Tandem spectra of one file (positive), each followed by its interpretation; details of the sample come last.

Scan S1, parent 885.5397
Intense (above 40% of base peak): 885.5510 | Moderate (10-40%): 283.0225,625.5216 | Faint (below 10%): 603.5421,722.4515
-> Best ion formula, uncertain: C45H83NaO13P+. Estimated probability 0.68. RT = 5.9 min.
Peak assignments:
m/z 722.4515 C38H68NaO9P+•
m/z 885.5510 precursor

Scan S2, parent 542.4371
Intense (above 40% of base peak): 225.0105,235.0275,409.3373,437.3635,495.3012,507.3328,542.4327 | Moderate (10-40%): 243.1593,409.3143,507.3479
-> Best ion formula, uncertain: C31H60NO6+. This scan alone may not settle the call. RT = 6.2 min

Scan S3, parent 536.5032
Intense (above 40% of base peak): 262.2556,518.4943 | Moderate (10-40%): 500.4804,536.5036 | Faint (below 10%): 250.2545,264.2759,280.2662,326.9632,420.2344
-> A weak lead: Cer 34:2;O2, C34H65NO3, [M+H]+. This ion alone may not settle the call. Estimated probability 0.56. RT = 6.3 min.
Peak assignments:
m/z 250.2545 C17H32N+
m/z 280.2662 C18H34NO+
m/z 518.4943 C34H64NO2+
m/z 536.5036 precursor

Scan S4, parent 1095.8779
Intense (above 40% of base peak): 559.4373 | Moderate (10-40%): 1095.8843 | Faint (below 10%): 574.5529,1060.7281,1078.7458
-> Composition C66H120NaO10+; not identified further. This ion alone may not settle the call. Some main peaks are unassigned, so the spectrum may be mixed. RT = 6.4 min

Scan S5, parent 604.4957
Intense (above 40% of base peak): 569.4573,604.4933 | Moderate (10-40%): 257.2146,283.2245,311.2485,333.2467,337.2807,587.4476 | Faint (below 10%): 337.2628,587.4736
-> Composition C37H66NO5+; not identified further. This scan alone may not settle the call. Estimated probability 0.90. RT = 6.4 min.
Peak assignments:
m/z 257.2146 C18H27N+•
m/z 569.4573 C37H61O4+
m/z 604.4933 precursor

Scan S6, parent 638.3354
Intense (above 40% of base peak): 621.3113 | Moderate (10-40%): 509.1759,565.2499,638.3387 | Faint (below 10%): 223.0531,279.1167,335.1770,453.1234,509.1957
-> Best ion formula, uncertain: C33H54NO7P2+. Estimated probability 0.59. RT = 6.4 min.
Peak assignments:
m/z 223.0531 C11H12O3P+
m/z 453.1234 C21H27O7P2+
m/z 565.2499 C29H43O7P2+
m/z 621.3113 C33H51O7P2+
m/z 638.3387 precursor
Candidates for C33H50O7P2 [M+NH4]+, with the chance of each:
CC(C)(C)c1ccc(OP2OCC3(CO2)COP(=O)(Oc2ccc(C(C)(C)C)cc2C(C)(C)C)OC3)c(C(C)(C)C)c1, p=21%
something else, p=79%

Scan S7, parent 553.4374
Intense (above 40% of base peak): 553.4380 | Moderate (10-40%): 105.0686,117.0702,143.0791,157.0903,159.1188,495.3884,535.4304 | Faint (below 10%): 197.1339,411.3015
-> Precursor loses H2O to 535.4304. Small ions: 117.0702 C9H9+. No formula scored well. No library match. RT = 6.5 min

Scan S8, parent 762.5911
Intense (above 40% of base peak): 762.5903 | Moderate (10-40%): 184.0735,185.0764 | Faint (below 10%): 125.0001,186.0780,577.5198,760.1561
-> A weak lead: PC 34:1, C42H82NO8P, [M+H]+. What was isolated is the M+2 isotope of that ion. Estimated probability 0.51. RT = 6.6 min

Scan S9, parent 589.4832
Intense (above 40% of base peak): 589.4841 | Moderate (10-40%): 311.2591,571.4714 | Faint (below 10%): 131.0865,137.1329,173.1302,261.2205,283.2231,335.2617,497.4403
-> Ion C37H65O5+, likely [M+H]+ of C37H64O5; structure open. Likely class: Glycerolipids. Estimated probability 0.94. RT = 6.7 min.
Peak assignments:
m/z 131.0865 C10H11+
m/z 137.1329 C10H17+
m/z 261.2205 C18H29O+
m/z 311.2591 C19H35O3+
m/z 571.4714 C37H63O4+
m/z 589.4841 precursor

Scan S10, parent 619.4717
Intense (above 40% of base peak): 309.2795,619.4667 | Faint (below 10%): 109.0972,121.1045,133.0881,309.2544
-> Ranked ion formulas (unconfirmed): C33H67N2O6S+ (score 0.09, explains 74%). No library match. RT = 6.7 min

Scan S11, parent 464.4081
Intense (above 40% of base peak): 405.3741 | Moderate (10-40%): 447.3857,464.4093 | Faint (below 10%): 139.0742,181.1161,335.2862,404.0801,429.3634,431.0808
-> Ion C29H54NO3+, likely [M+NH4]+ of C29H50O3; structure open. Estimated probability 0.89. RT = 7.0 min.
Peak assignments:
m/z 405.3741 C27H49O2+
m/z 447.3857 C29H51O3+
m/z 464.4093 precursor

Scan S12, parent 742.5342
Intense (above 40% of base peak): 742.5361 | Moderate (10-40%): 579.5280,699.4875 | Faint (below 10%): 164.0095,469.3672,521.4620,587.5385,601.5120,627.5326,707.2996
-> Best ion formula, uncertain: C39H78NNaO8P+. Estimated probability 0.87. RT = 7.2 min.
Peak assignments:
m/z 164.0095 C2H8NNaO4P+
m/z 469.3672 C24H54O6P+
m/z 521.4620 C36H59NO+•
m/z 587.5385 C37H72NaO3+
m/z 742.5361 precursor

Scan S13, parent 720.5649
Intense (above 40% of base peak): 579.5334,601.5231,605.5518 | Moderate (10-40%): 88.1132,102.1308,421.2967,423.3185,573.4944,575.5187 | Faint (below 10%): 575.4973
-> Small ions: 88.1132 C5H14N+. No formula scored well. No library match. RT = 7.6 min

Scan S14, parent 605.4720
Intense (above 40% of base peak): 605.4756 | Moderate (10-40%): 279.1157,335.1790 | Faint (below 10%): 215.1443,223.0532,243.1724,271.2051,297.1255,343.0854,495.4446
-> Best ion formula, uncertain: C35H66NaO6+. This ion alone may not settle the call. RT = 7.8 min

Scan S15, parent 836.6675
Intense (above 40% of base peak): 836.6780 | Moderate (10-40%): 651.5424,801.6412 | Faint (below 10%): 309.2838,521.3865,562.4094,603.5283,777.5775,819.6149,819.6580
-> Best ion formula, uncertain: C47H93N2NaO6P+. What was isolated is the M+1 isotope of that ion. RT = 7.8 min

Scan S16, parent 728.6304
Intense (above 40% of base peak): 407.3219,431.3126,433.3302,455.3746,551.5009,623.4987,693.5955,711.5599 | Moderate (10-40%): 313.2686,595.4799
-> Precursor loses H2O + NH3 to 693.5955. No formula scored well. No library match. RT = 7.9 min

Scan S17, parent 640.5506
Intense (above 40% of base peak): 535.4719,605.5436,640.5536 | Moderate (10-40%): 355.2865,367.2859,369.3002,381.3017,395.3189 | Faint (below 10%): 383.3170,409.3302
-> Best ion formula, uncertain: C38H74NO6+. Estimated probability 0.68. RT = 8.1 min.
Peak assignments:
m/z 355.2865 C21H39O4+
m/z 367.2859 C22H39O4+
m/z 369.3002 C22H41O4+
m/z 381.3017 C23H41O4+
m/z 383.3170 C23H43O4+
m/z 395.3189 C24H43O4+
m/z 409.3302 C25H45O4+
m/z 535.4719 C34H63O4+
m/z 605.5436 C38H71NO4+•
m/z 640.5536 precursor

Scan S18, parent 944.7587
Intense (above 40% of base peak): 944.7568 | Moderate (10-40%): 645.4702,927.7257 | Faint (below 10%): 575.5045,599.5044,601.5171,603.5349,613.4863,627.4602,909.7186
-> Best ion formula, uncertain: C57H102NO9+. RT = 8.2 min.
Peak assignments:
m/z 575.5045 C37H67O4+
m/z 599.5044 C39H67O4+
m/z 601.5171 C39H69O4+
m/z 603.5349 C39H71O4+
m/z 613.4863 C39H65O5+
m/z 627.4602 C39H63O6+
m/z 645.4702 C39H65O7+
m/z 909.7186 C57H97O8+
m/z 927.7257 C57H99O9+
m/z 944.7568 precursor

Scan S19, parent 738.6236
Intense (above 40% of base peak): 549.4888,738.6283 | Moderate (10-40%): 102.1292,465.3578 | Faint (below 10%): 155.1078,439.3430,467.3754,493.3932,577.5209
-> Ranked ion formulas (unconfirmed): C44H84NO7+ (score 0.70, explains 87%). Top candidate: [M+H]+ of C44H83NO7. Under C44H84NO7+: fragments: 549.4888 C35H65O4+, 467.3754 C28H51O5+, 465.3578 C28H49O5+, 155.1078 C9H15O2+. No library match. RT = 8.3 min

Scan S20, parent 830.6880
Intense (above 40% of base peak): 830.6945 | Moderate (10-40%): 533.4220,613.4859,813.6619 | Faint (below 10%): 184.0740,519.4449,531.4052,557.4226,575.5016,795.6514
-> Ion C51H92NO7+, likely [M+NH4]+ of C51H88O7; structure open. Likely class: Glycerolipids. Estimated probability 0.87. RT = 8.3 min.
Peak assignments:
m/z 184.0740 C9H12O4+•
m/z 519.4449 C33H59O4+
m/z 531.4052 C33H55O5+
m/z 533.4220 C33H57O5+
m/z 557.4226 C35H57O5+
m/z 575.5016 C37H67O4+
m/z 613.4859 C39H65O5+
m/z 795.6514 C51H87O6+
m/z 813.6619 C51H89O7+
m/z 830.6945 precursor

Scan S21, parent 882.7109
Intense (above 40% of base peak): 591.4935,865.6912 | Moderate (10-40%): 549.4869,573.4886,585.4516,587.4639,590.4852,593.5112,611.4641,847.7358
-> Best ion formula, uncertain: C53H97NNaO7+. This ion alone may not settle the call. Estimated probability 0.78. RT = 8.6 min.
Peak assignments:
m/z 587.4639 C35H64NaO5+
m/z 593.5112 C35H70NaO5+
m/z 611.4641 C37H64NaO5+
m/z 865.6912 C53H94NaO7+

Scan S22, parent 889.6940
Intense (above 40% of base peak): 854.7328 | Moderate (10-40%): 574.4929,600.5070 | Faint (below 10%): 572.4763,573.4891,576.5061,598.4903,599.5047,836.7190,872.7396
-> Best ion formula, uncertain: C55H94NaO7+. This ion alone may not settle the call. Some main peaks are unassigned, so the spectrum may be mixed. RT = 8.9 min

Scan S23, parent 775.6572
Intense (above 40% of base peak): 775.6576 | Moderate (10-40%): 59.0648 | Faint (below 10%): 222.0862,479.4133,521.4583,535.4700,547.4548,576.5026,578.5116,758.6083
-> Composition C47H87N2O6+; not identified further. This ion alone may not settle the call. RT = 8.9 min

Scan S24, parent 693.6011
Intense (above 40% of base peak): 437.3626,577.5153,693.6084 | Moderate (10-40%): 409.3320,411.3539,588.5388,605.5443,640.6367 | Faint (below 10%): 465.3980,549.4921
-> Composition C43H81O6+; not identified further. This ion alone may not settle the call. RT = 9.1 min

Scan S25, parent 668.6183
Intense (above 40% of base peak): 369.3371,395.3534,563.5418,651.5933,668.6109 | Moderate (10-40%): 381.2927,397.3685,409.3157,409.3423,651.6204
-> Precursor loses NH3 to 651.5933. Ranked ion formulas (unconfirmed): C41H82NO5+ (score 0.88, explains 69%). Top candidate: [M+NH4]+ of C41H78O5. Under C41H82NO5+: fragment formulas: 651.5933 C41H79O5+, 563.5418 C37H71O3+, 397.3685 C25H49O3+, 395.3534 C25H47O3+, 369.3371 C23H45O3+. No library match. RT = 9.3 min

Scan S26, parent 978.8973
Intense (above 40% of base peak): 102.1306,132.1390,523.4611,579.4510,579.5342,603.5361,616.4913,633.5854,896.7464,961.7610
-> Small ions: 132.1390 C7H18NO+. No formula scored well. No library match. RT = 9.4 min

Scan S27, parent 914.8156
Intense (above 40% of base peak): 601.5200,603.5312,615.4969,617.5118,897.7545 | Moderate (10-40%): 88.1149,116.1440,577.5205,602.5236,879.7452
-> Best ion formula, uncertain: C58H108NO6+. Estimated probability 0.60. RT = 9.6 min.
Peak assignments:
m/z 577.5205 C37H69O4+
m/z 601.5200 C39H69O4+
m/z 615.4969 C39H67O5+
m/z 617.5118 C39H69O5+

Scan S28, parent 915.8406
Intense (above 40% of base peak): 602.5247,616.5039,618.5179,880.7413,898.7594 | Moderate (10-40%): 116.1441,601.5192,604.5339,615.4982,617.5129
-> Best ion formula, uncertain: C59H111O6+. RT = 9.6 min

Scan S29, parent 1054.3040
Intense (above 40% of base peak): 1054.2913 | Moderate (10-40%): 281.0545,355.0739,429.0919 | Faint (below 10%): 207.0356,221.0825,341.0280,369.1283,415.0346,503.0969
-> Reads as siloxane background ion. Estimated probability 0.95. RT = 9.8 min

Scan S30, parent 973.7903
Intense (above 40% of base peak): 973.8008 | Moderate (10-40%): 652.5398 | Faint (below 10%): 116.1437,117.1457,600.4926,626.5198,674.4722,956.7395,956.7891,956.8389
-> Small ions: 116.1437 C7H18N+. No formula scored well. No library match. RT = 10.2 min

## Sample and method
Species: Homo sapiens
This injection: material: white adipose tissue; method: positive ion mode; treatment: vehicle control (untreated)
Project: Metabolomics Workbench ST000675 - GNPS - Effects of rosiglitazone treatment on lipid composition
Keywords: Metabolomics Workbench, ST000675, MS analysis
Accession: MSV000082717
